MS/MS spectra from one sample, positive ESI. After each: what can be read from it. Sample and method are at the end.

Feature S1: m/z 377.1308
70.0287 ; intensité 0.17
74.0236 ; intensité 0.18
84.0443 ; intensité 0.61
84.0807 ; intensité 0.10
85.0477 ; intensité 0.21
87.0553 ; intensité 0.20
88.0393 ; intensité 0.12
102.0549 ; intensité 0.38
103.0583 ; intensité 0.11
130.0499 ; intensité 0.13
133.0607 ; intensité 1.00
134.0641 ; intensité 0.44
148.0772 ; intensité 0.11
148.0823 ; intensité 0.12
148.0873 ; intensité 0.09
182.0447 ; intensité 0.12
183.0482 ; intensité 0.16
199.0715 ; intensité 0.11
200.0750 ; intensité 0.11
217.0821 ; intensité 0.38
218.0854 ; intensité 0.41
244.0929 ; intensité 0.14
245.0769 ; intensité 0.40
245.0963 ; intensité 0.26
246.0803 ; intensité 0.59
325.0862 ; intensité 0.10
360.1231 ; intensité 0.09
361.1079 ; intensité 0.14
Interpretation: Tentatively Asp-Glu-Asn, NC(=O)CC(NC(=O)C(CCC(=O)O)NC(=O)C(N)CC(=O)O)C(=O)O or a related isomer (C13H20N4O9, [M+H]+). tR 75 s.
Chance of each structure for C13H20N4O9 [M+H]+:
- Asp-Glu-Asn, NC(=O)CC(NC(=O)C(CCC(=O)O)NC(=O)C(N)CC(=O)O)C(=O)O 54%
- other 46%
Peak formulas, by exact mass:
- 245.0769 = C9H13N2O6+
- 244.0929 = C9H14N3O5+
- 217.0821 = C8H13N2O5+
- 199.0715 = C8H11N2O4+
- 182.0447 = C8H8NO4+
- 133.0607 = C4H9N2O3+
- 130.0499 = C5H8NO3+
- 102.0549 = C4H8NO2+
- 88.0393 = C3H6NO2+
- 87.0553 = C3H7N2O+
- 84.0807 = C5H10N+
- 84.0443 = C4H6NO+
- 74.0236 = C2H4NO2+
- 70.0287 = C3H4NO+

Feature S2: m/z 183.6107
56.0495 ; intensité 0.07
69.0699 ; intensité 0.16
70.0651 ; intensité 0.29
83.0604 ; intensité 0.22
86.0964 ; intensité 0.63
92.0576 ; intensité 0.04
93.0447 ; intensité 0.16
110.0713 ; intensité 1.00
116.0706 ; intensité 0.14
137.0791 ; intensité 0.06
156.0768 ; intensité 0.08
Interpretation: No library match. Formula: undetermined. tR 88 s.

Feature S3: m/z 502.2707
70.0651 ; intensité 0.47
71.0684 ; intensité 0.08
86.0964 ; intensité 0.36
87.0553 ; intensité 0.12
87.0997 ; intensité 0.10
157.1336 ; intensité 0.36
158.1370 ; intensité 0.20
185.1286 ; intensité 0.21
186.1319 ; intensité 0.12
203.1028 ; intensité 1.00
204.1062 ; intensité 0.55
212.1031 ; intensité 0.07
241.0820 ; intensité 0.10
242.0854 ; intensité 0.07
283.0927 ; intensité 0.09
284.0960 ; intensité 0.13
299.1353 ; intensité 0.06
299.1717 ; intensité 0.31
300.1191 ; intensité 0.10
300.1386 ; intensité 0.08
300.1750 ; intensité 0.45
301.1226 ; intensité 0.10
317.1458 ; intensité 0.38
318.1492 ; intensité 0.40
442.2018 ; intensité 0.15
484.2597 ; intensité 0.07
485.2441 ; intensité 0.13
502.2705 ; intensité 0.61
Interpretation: Ion C21H37N6O8+, likely [M+H]+ of C21H36N6O8; structure open. What was isolated is the M+1 isotope of that ion. tR 128 s.

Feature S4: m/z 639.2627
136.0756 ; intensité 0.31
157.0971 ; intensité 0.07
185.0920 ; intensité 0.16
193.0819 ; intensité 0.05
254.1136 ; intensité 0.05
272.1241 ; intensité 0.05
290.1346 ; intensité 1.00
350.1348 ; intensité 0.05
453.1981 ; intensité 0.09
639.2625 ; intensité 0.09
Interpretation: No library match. Candidate ion formulas, none certain: C27H39N6O12+ 0.09. Fragments with one fitting formula: 157.0971 C7H13N2O2+, 136.0756 C8H10NO+. tR 175 s.

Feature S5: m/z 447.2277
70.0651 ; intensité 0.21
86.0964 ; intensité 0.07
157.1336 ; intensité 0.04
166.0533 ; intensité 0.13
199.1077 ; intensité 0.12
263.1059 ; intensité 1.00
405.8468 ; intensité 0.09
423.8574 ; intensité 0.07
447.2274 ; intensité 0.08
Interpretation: Probably not a sample metabolite as such: magnesium adduct ion, MgC15H36N4O8Na+. tR 196 s.

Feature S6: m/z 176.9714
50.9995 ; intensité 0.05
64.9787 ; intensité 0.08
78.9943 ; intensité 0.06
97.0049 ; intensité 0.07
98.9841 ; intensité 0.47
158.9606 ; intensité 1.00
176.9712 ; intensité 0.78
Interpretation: Tentatively Medronic acid, O=P(O)(O)CP(=O)(O)O or a related isomer (CH6O6P2, [M+H]+). Class: Organic phosphonic acids and derivatives. tR 220 s.
Chance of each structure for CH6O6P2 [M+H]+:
- Medronic acid, O=P(O)(O)CP(=O)(O)O 48%
- other 52%
Peak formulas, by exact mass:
- 176.9712 = CH7O6P2+ (precursor)
- 158.9606 = CH5O5P2+ loss of H2O
- 97.0049 = CH6O3P+ loss of HPO3

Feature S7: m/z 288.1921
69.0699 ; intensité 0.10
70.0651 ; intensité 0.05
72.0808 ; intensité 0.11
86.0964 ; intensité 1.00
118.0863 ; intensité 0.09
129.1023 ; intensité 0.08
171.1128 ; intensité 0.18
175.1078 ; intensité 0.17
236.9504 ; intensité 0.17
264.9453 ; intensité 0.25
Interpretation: Tentatively Ile-Gly-Val, CCC(C)C(N)C(=O)NCC(=O)NC(C(=O)O)C(C)C or a related isomer (C13H25N3O4, [M+H]+). tR 230 s.
Chance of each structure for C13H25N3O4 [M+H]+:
- Ile-Gly-Val, CCC(C)C(N)C(=O)NCC(=O)NC(C(=O)O)C(C)C 55%
- Leu-Gly-Val, CC(C)CC(N)C(=O)NCC(=O)NC(C(=O)O)C(C)C 6%
- other 39%
Peak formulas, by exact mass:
- 175.1078 = C7H15N2O3+
- 171.1128 = C8H15N2O2+
- 129.1023 = C6H13N2O+
- 118.0863 = C5H12NO2+
- 86.0964 = C5H12N+
- 72.0808 = C4H10N+
- 70.0651 = C4H8N+
- 69.0699 = C5H9+

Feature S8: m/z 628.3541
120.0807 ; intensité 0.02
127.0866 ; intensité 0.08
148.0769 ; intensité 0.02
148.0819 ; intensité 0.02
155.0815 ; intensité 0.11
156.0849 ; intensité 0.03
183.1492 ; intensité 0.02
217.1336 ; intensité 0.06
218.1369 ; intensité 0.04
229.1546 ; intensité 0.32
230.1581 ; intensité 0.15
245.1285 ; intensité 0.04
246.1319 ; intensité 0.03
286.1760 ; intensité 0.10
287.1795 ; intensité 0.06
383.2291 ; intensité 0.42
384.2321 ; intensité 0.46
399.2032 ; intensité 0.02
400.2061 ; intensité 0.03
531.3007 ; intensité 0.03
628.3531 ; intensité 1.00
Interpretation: Tentatively Isoleucine, L-prolyl-phenylalanyl-prolylglycyl-prolyl-, CCC(C)C(NC(=O)C1CCCN1C(=O)CNC(=O)C1CCCN1C(=O)C(Cc1ccccc1)NC(=O)C1CCCN1)C(=O)O or a related isomer (C32H46N6O7, [M+H]+). What was isolated is the M+1 isotope of that ion. tR 499 s.

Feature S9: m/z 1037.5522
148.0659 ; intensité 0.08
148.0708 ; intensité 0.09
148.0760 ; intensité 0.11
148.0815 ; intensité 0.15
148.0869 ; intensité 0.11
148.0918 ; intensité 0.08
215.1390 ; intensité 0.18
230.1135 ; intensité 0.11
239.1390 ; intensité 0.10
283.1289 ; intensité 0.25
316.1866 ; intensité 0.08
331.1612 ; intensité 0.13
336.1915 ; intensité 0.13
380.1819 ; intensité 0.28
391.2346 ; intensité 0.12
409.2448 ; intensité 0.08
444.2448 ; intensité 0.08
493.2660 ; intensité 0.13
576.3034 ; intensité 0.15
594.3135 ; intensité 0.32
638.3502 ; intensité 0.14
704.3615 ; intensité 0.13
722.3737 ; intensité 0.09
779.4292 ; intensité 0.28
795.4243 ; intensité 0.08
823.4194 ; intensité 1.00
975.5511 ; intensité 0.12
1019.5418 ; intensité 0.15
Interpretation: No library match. Formula: undetermined. Losses from the precursor: H2O to 1019.5418. tR 643 s.

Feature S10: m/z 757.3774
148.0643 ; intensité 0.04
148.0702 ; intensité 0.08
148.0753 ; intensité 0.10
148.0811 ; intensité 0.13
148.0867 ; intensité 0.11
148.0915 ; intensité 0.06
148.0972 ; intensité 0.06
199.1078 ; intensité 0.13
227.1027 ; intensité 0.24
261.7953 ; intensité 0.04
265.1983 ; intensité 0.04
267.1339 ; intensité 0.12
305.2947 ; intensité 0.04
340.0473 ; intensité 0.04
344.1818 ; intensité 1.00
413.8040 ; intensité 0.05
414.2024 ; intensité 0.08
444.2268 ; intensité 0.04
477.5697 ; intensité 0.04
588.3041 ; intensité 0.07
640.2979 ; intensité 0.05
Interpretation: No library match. Formula: undetermined. tR 697 s.

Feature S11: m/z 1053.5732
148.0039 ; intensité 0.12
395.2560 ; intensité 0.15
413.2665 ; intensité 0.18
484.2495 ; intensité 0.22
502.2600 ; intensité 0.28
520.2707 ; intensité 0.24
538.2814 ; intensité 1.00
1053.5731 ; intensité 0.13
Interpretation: The ion is C52H90N2NaO14S2+. Some main peaks are unassigned, so the spectrum may be mixed. tR 811 s.

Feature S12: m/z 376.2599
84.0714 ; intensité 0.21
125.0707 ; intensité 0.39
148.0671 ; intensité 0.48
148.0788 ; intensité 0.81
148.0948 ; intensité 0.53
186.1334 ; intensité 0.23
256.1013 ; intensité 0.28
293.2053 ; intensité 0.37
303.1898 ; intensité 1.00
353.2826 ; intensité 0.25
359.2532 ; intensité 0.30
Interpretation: Tentative composition C21H34N3O3+. Another ion of the same compound would help confirm this. Some main peaks are unassigned, so the spectrum may be mixed. tR 829 s.

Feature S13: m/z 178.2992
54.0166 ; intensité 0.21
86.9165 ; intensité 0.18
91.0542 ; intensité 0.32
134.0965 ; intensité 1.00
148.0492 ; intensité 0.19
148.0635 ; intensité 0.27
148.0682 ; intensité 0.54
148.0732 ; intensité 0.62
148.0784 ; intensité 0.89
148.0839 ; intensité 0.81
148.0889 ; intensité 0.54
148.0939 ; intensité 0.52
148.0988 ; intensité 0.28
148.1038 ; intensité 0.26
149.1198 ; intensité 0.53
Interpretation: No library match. Formula: undetermined. tR 879 s.

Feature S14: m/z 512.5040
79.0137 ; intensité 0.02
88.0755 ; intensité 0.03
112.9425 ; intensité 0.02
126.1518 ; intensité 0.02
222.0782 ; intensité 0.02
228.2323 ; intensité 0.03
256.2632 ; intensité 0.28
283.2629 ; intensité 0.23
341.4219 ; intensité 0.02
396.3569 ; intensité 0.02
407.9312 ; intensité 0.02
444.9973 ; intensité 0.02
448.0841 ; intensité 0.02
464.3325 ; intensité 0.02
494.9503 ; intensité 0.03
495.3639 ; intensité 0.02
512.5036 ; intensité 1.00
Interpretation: The ion is C32H66NO3+. A better scan would help confirm this. tR 900 s.
Peak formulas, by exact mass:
- 512.5036 = C32H66NO3+ (precursor)
- 283.2629 = C18H35O2+
- 256.2632 = C16H34NO+
- 228.2323 = C14H30NO+
- 88.0755 = C4H10NO+

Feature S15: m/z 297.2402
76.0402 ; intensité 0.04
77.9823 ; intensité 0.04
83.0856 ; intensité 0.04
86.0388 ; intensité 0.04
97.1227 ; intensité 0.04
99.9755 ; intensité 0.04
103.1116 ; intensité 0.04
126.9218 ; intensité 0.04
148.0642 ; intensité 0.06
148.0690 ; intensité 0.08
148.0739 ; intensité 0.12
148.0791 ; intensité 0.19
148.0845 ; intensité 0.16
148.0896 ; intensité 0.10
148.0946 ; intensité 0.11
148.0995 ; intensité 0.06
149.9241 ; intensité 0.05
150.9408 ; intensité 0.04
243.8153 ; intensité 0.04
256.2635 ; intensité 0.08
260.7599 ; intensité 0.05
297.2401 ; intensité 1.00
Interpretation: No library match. Formula: undetermined. Fragments with one fitting formula: 103.1116 C6H15O+, 83.0856 C6H11+. tR 924 s.

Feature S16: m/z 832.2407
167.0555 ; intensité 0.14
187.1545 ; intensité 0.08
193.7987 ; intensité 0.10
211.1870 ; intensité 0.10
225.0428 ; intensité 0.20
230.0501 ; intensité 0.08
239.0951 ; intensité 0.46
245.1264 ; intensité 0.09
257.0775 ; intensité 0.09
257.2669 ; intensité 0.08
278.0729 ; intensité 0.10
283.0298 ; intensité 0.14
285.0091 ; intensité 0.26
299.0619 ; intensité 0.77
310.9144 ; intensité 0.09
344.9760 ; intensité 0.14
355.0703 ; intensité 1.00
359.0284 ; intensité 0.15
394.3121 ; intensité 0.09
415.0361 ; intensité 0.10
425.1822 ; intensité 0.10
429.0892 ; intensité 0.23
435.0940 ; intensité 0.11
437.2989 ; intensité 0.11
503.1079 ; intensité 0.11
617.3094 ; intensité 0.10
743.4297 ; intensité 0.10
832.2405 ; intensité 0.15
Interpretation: Reads as siloxane background ion. A better scan would help confirm this. tR 1038 s.

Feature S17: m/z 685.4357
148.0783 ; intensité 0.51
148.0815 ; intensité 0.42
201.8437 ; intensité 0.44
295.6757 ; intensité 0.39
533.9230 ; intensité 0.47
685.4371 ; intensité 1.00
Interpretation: The ion is C42H63NaO4P+. Another ion of the same compound would help confirm this. Some main peaks are unassigned, so the spectrum may be mixed. tR 1127 s.

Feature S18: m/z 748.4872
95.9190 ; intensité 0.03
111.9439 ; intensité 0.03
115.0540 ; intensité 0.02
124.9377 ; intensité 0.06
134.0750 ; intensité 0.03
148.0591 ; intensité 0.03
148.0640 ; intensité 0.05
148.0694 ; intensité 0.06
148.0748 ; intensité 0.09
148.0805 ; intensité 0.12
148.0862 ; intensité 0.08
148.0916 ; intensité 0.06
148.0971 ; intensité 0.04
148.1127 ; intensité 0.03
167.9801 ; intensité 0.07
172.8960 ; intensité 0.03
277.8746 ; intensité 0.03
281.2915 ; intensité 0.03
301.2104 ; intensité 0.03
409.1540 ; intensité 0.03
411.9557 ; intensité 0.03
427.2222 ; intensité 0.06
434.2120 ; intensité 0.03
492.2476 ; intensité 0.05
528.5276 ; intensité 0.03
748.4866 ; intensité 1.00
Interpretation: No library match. Formula: undetermined. Fragments with one fitting formula: 115.0540 C9H7+. tR 1147 s.

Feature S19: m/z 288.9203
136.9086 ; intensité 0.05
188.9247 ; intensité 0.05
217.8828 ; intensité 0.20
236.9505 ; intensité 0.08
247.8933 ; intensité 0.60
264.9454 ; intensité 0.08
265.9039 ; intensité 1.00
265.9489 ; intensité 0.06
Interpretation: Reads as inorganic or metal-containing ion. tR 1184 s.

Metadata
Species: Escherichia coli
Instrument: Orbitrap Fusion Lumos
Preparation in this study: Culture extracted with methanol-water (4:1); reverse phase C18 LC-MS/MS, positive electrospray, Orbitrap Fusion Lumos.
Study design: Escherichia coli BL21(DE3) expressing a Bifidobacterium bile salt hydrolase is grown overnight with bile acids. Two sets were tested: unconjugated cholic and deoxycholic acid (CD) and conjugated taurocholic and glycocholic acid (TG). Untreated cultures and medium-only controls are included.
Genotype: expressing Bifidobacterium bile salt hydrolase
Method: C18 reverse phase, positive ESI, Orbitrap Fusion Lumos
Material: bacterial culture
Treatment: untreated
Extract: methanol-water (4:1)
Strain: BL21(DE3)
Bile acid set: conjugated (TG)
Title: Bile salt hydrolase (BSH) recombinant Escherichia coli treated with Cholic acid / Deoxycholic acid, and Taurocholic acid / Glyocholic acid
Keywords: Escherichia coli BL21 (DE3), Cholic Acid, Deoxycholic Acid, Taurochloric acid, Glyococholic acid, Bile salt hydrolase
